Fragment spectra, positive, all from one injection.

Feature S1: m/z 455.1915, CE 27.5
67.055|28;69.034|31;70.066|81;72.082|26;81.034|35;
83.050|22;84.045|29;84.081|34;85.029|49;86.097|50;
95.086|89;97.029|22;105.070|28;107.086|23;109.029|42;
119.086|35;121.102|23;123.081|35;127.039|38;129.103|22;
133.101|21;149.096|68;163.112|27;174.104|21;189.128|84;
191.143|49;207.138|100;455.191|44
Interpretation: Low-mass fragments fit 163.112 C11H15O+, 149.096 C10H13O+, 133.101 C10H13+, 129.103 C6H13N2O+, 127.039 C6H7O3+, 123.081 C8H11O+, 121.102 C9H13+, 119.086 C9H11+, 109.029 C6H5O2+, 105.070 C8H9+, 97.029 C5H5O2+, 95.086 C7H11+, 84.081 C5H10N+. No confident formula. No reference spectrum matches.

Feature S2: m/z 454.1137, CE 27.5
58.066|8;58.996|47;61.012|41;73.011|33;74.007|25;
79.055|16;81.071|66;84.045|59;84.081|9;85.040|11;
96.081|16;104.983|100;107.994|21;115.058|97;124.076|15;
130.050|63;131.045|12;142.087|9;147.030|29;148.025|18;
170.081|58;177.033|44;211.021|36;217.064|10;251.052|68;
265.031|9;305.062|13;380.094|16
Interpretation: Low-mass fragments fit 170.081 C8H12NO3+, 142.087 C7H12NO2+, 130.050 C5H8NO3+, 124.076 C7H10NO+, 96.081 C6H10N+. No confident formula. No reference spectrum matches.

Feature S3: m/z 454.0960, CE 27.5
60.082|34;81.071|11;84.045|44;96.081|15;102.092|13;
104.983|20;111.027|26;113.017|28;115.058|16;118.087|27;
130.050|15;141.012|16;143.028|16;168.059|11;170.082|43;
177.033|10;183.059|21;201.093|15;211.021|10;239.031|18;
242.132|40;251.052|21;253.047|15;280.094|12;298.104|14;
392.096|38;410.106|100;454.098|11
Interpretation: Neutral losses: CO2 to 410.106. Low-mass fragments fit 170.082 C8H12NO3+, 130.050 C5H8NO3+, 118.087 C5H12NO2+, 102.092 C5H12NO+, 96.081 C6H10N+. No confident formula. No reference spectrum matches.

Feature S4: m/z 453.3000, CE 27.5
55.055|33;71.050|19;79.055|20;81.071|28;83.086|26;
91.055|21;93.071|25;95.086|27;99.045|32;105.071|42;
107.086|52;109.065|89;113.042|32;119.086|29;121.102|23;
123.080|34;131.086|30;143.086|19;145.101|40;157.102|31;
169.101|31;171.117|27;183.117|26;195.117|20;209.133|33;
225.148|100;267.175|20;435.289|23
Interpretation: Tentative composition C29H41O4+. Estimated probability 0.89.
Peak formulas, by exact mass: 435.289: C29H39O3+; 267.175: C19H23O+; 225.148: C13H21O3+; 209.133: C16H17+; 195.117: C15H15+; 183.117: C14H15+; 171.117: C13H15+; 169.101: C13H13+; 157.102: C12H13+; 145.101: C11H13+; 143.086: C11H11+; 131.086: C10H11+; 123.080: C8H11O+; 121.102: C9H13+; 119.086: C9H11+; 109.065: C7H9O+; 107.086: C8H11+; 105.071: C8H9+; 99.045: C5H7O2+; 95.086: C7H11+; 93.071: C7H9+; 91.055: C7H7+; 83.086: C6H11+; 81.071: C6H9+; 79.055: C6H7+; 71.050: C4H7O+; 55.055: C4H7+

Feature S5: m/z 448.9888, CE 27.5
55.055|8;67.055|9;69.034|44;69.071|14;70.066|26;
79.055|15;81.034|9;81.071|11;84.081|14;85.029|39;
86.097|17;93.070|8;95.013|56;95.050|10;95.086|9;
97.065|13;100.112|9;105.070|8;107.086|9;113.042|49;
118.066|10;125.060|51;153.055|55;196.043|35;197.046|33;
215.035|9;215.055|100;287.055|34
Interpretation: Low-mass fragments fit 153.055 C8H9O3+, 125.060 C7H9O2+, 118.066 C8H8N+, 107.086 C8H11+, 105.070 C8H9+, 100.112 C6H14N+, 97.065 C6H9O+, 95.086 C7H11+, 95.050 C6H7O+, 95.013 C5H3O2+, 93.070 C7H9+, 84.081 C5H10N+. No confident formula. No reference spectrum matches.

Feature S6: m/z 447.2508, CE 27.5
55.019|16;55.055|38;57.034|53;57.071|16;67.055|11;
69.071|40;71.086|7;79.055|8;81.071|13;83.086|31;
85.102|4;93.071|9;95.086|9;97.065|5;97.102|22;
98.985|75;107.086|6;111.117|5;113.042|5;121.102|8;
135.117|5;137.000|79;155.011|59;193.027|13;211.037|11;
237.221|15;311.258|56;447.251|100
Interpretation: Low-mass fragments fit 135.117 C10H15+, 121.102 C9H13+, 111.117 C8H15+, 107.086 C8H11+, 97.065 C6H9O+, 95.086 C7H11+. Ranked ion formulas (unconfirmed): C22H40O7P+ 0.25. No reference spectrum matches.

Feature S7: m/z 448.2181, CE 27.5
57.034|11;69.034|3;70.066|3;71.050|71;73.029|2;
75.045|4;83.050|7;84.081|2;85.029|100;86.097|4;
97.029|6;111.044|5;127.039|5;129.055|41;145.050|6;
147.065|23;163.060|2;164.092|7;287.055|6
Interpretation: [M+NH4]+ of C20H30O10; a weak lead is CC1OC(OC2C(O)C(CO)OC(OCCc3ccccc3)C2O)C(O)C(O)C1O or something close to it. Estimated probability 0.52.
Candidates for C20H30O10 [M+NH4]+, with the chance of each: 2-Phenylethyl D-rutinoside, CC1OC(OCC2OC(OCCc3ccccc3)C(O)C(O)C2O)C(O)C(O)C1O, p=0.30; CC1OC(OC2C(O)C(CO)OC(OCCc3ccccc3)C2O)C(O)C(O)C1O, p=0.05; CC1OC(OC2C(OCCc3ccccc3)OC(CO)C(O)C2O)C(O)C(O)C1O, p=0.04; something else, p=0.61
Peak formulas, by exact mass: 164.092: C6H14NO4+; 147.065: C6H11O4+; 145.050: C6H9O4+; 129.055: C6H9O3+; 127.039: C6H7O3+; 111.044: C6H7O2+; 97.029: C5H5O2+; 85.029: C4H5O2+; 83.050: C5H7O+; 75.045: C3H7O2+; 71.050: C4H7O+; 57.034: C3H5O+

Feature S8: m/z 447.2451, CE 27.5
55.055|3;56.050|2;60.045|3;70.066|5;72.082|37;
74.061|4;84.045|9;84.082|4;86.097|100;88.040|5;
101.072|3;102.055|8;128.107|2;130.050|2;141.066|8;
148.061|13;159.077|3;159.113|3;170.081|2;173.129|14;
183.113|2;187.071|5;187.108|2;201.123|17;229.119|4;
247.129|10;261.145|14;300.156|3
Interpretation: Tentative composition C19H35N4O8+. The call may need more than this one scan. Estimated probability 0.60.
Peak formulas, by exact mass: 261.145: C11H21N2O5+; 247.129: C10H19N2O5+; 229.119: C10H17N2O4+; 201.123: C9H17N2O3+; 187.071: C7H11N2O4+; 173.129: C8H17N2O2+; 148.061: C5H10NO4+; 141.066: C6H9N2O2+; 102.055: C4H8NO2+; 88.040: C3H6NO2+; 86.097: C5H12N+; 84.082: C5H10N+; 84.045: C4H6NO+; 72.082: C4H10N+; 70.066: C4H8N+

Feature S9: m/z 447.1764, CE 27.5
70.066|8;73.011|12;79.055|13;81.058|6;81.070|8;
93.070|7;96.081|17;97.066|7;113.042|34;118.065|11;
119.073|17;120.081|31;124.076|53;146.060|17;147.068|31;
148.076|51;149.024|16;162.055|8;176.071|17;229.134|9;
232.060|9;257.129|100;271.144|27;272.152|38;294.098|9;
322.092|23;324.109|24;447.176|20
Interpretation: Neutral losses: C6H8O6 to 271.144. Ranked ion formulas (unconfirmed): C22H27N2O8+ 0.73. If right, neutral C22H26N2O8, [M+H]+. Under C22H27N2O8+: assigned ions: 324.109 C15H18NO7+, 322.092 C15H16NO7+, 294.098 C14H16NO6+, 271.144 C16H19N2O2+, 257.129 C15H17N2O2+, 232.060 C12H10NO4+, 229.134 C14H17N2O+, 176.071 C10H10NO2+, 162.055 C9H8NO2+, 149.024 C8H5O3+, 148.076 C9H10NO+, 146.060 C9H8NO+, 124.076 C7H10NO+, 120.081 C8H10N+, 118.065 C8H8N+, 97.066 C6H9O+, 96.081 C6H10N+, 93.070 C7H9+, 81.070 C6H9+, 79.055 C6H7+, 70.066 C4H8N+. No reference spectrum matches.

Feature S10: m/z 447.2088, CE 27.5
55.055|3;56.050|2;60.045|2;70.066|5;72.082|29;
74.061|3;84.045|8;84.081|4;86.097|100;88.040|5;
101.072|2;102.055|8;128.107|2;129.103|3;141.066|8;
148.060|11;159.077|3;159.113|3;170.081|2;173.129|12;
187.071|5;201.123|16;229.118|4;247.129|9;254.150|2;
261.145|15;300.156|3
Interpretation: C18H31N4O9+; most likely C18H30N4O9 as [M+H]+. No structure assigned. Estimated probability 0.89.
Peak formulas, by exact mass: 261.145: C11H21N2O5+; 247.129: C10H19N2O5+; 201.123: C9H17N2O3+; 187.071: C7H11N2O4+; 173.129: C8H17N2O2+; 148.060: C5H10NO4+; 141.066: C6H9N2O2+; 102.055: C4H8NO2+; 88.040: C3H6NO2+; 86.097: C5H12N+; 84.045: C4H6NO+; 72.082: C4H10N+; 70.066: C4H8N+

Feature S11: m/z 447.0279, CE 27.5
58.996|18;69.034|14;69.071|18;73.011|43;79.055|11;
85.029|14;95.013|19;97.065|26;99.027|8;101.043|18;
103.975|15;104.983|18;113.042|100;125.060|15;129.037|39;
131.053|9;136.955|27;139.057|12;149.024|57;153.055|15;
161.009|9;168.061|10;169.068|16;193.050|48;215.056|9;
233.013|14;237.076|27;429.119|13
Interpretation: Low-mass fragments fit 153.055 C8H9O3+, 125.060 C7H9O2+, 95.013 C5H3O2+. Ranked ion formulas (unconfirmed): C14H15N4O9S2+ 0.31. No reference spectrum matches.

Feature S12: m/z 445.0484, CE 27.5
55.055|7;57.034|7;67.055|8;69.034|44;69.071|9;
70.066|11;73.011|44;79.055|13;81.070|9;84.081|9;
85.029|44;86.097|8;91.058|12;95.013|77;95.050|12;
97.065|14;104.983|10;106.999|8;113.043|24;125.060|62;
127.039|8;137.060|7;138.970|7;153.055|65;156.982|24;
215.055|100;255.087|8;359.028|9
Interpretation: Low-mass fragments fit 153.055 C8H9O3+, 127.039 C6H7O3+, 125.060 C7H9O2+, 95.050 C6H7O+, 95.013 C5H3O2+, 86.097 C5H12N+, 84.081 C5H10N+, 81.070 C6H9+. Ranked ion formulas (unconfirmed): C15H17N4O8S2+ 0.29. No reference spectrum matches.

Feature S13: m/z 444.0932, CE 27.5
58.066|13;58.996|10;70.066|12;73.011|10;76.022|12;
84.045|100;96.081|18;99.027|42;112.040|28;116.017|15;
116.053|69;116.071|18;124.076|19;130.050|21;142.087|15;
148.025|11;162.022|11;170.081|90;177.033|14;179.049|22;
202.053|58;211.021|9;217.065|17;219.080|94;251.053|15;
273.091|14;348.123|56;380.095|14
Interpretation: Low-mass fragments fit 170.081 C8H12NO3+, 142.087 C7H12NO2+, 130.050 C5H8NO3+, 124.076 C7H10NO+, 116.071 C5H10NO2+, 112.040 C5H6NO2+, 96.081 C6H10N+. No confident formula. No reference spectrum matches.

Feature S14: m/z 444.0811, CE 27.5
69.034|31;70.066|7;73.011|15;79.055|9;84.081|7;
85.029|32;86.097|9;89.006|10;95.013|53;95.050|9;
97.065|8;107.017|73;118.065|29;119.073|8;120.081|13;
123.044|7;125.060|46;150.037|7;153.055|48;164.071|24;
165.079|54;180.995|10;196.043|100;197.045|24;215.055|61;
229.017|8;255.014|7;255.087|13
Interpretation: Low-mass fragments fit 153.055 C8H9O3+, 125.060 C7H9O2+, 123.044 C7H7O2+, 120.081 C8H10N+, 118.065 C8H8N+, 97.065 C6H9O+, 95.050 C6H7O+, 95.013 C5H3O2+, 86.097 C5H12N+, 79.055 C6H7+. Ranked ion formulas (unconfirmed): C14H22NO13S+ 0.16. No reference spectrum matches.

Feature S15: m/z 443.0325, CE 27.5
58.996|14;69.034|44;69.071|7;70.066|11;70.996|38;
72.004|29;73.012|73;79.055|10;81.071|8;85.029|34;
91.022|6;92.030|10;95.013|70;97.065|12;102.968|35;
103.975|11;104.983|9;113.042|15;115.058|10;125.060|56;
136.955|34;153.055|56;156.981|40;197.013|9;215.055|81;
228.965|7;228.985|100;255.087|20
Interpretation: Low-mass fragments fit 153.055 C8H9O3+, 125.060 C7H9O2+. No confident formula. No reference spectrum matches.

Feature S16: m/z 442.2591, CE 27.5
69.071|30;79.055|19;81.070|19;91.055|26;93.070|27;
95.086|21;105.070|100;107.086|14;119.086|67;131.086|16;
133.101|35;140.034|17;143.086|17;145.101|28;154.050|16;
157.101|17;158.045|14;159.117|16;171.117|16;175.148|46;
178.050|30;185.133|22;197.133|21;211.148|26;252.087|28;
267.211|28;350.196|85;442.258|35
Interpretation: Tentative composition C26H36NO5+. Estimated probability 0.89.
Peak formulas, by exact mass: 442.258: precursor; 350.196: C19H28NO5+; 267.211: C20H27+; 252.087: C12H14NO5+; 211.148: C16H19+; 197.133: C15H17+; 185.133: C14H17+; 178.050: C9H8NO3+; 175.148: C13H19+; 171.117: C13H15+; 159.117: C12H15+; 158.045: C6H8NO4+; 157.101: C12H13+; 154.050: C7H8NO3+; 145.101: C11H13+; 143.086: C11H11+; 133.101: C10H13+; 131.086: C10H11+; 119.086: C9H11+; 107.086: C8H11+; 105.070: C8H9+; 95.086: C7H11+; 93.070: C7H9+; 91.055: C7H7+; 81.070: C6H9+; 79.055: C6H7+; 69.071: C5H9+

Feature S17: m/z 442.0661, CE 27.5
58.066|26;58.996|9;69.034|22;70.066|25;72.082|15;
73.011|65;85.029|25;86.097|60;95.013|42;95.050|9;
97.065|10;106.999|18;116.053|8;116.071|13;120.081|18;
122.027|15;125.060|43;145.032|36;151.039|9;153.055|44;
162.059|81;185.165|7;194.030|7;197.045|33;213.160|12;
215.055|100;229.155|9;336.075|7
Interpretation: Low-mass fragments fit 153.055 C8H9O3+, 151.039 C8H7O3+, 125.060 C7H9O2+, 120.081 C8H10N+, 116.071 C5H10NO2+, 95.050 C6H7O+, 95.013 C5H3O2+. No confident formula. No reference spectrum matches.

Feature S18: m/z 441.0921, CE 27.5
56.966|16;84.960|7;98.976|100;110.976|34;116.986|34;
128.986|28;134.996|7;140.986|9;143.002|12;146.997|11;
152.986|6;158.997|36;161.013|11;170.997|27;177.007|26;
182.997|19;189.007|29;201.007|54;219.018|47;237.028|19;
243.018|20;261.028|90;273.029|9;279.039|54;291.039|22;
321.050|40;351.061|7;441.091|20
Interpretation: Reads as metal adduct ion. Estimated probability 0.61.

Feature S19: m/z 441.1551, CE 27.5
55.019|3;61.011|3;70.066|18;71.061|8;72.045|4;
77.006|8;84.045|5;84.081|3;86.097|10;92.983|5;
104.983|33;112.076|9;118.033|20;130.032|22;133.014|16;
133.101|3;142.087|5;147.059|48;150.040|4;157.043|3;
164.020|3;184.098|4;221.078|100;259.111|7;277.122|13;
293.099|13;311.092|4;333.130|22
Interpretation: Low-mass fragments fit 142.087 C7H12NO2+, 112.076 C6H10NO+, 84.045 C4H6NO+. No confident formula. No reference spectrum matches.

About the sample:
Study organism: Allium macrostemon
Instrument: Q Exactive
Data set: Reference metabolome of Allium macrostemon, several tissues, redundant spectra removed
